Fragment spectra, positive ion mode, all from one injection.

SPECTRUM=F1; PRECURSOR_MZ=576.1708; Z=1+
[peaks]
* 164.8706 (54)
* 217.2250 (58)
* 256.1745 (42)
* 257.2171 (65)
* 275.0569 (55)
* 296.2288 (57)
* 311.2413 (56)
* 328.3333 (47)
* 395.0251 (561) C16H11O12+
* 396.1053 (999) C18H20O10+•
* 459.3197 (50)
* 531.3298 (57)
* 541.0457 (72)
* 558.4911 (324)
* 559.1785 (425)
* 567.4495 (87)
END
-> Tentative composition C27H30NO13+. Confidence 0.51. RT = 57.9 min CE 35.

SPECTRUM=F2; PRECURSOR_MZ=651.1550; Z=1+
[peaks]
* 271.0598 (999) C15H11O5+
* 433.1054 (48)
* 519.1083 (610)
* 565.0287 (54)
END
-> Tentative composition C29H31O17+. The call may need more than this one scan. Confidence 0.84. RT = 58.3 min CE 35.

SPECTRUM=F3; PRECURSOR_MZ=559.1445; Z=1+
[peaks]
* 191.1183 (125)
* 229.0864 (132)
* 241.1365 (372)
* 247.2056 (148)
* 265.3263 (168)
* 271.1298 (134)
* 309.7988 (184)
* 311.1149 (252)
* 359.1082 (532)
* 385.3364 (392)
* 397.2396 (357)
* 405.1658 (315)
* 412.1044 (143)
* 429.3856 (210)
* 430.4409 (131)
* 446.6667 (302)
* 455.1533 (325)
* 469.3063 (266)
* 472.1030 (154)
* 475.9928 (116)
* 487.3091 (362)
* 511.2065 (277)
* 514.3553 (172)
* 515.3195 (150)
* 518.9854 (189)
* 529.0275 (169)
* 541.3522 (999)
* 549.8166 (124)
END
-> Tentative composition C27H27O13+. Much of the strong signal is not assigned to this ion. RT = 58.0 min CE 35.

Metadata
Listed for the study as a whole: Petroselinum crispum, blank sample
Acquired on: LTQ-FT (Thermo Fisher Scientific)
Run details: tissue: shoot; treatment: greenhouse grown, 15N labeled; cultivar: Paramount
Dataset: LC-MS analysis of parsley
